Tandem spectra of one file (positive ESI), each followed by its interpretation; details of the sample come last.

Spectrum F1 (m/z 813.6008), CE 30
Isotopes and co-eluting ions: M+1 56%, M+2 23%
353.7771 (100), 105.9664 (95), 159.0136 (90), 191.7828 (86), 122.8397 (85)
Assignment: Composition C48H86KO7+; not identified further. Another ion of the same compound would help confirm this. Some main peaks are unassigned, so the spectrum may be mixed. RT 39.8 min.

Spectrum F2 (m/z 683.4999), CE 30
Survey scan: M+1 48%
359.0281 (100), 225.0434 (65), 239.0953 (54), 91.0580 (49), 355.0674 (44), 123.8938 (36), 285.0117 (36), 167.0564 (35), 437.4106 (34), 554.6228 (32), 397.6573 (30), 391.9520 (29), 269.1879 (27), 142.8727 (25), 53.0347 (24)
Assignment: Tentative composition C41H72KO5+. Another ion of the same compound would help confirm this. Some main peaks are unassigned, so the spectrum may be mixed. RT 39.0 min.

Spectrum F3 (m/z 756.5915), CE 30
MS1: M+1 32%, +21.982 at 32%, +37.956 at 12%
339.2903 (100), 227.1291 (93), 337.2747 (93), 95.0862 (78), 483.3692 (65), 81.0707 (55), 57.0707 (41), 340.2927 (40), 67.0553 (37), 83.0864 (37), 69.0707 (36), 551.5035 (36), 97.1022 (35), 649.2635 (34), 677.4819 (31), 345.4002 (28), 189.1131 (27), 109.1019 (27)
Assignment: Composition C43H83NO7P+; not identified further. Likely class: Glycerophospholipids. A better scan would help confirm this. RT 38.7 min.
Fragment ions: 57.0707 C4H9+; 67.0553 C5H7+; 69.0707 C5H9+; 81.0707 C6H9+; 83.0864 C6H11+; 95.0862 C7H11+; 97.1022 C7H13+; 109.1019 C8H13+; 189.1131 C9H17O4+; 227.1291 C12H19O4+; 337.2747 C21H37O3+; 339.2903 C21H39O3+; 551.5035 C35H67O4+

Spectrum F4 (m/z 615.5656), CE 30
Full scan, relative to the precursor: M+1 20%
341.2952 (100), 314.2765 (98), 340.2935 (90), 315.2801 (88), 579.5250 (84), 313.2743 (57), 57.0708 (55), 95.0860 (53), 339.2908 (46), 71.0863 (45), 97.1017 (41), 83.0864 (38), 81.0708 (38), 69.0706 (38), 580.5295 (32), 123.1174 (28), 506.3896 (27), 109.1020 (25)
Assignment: Formula: undetermined. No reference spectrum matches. RT 38.8 min.

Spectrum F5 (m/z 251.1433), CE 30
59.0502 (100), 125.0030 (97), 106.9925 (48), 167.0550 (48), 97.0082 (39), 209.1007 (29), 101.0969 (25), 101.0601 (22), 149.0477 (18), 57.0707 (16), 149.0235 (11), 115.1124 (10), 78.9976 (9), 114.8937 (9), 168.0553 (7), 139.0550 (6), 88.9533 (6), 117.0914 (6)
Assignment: Formula: undetermined. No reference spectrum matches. The spectrum may be mixed. RT 39.5 min.

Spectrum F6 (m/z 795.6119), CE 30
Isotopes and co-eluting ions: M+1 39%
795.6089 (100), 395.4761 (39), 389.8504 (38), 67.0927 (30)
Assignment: Composition C48H84NaO7+; not identified further. Another ion of the same compound would help confirm this. Some main peaks are unassigned, so the spectrum may be mixed. RT 38.9 min.

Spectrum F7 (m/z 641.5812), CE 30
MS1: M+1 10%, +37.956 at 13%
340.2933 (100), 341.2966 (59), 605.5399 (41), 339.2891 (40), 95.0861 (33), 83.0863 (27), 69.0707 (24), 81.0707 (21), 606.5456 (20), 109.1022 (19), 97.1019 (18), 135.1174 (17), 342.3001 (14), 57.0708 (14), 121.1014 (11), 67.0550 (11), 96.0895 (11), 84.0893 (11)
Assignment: Formula: undetermined. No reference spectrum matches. RT 39.0 min.

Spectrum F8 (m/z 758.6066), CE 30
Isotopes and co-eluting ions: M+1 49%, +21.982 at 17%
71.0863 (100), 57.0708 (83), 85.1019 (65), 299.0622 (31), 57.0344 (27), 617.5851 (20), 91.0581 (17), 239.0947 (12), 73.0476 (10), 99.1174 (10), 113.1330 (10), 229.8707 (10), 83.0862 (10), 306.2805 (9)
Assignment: Formula: undetermined. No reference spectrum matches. RT 39.0 min.

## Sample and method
Species named by the depositors: Reticulitermes speratus
MS platform: Q Exactive
Sample: organism: Reticulitermes speratus; isolate: SMC_MT548; tissue: Soldier midgut content
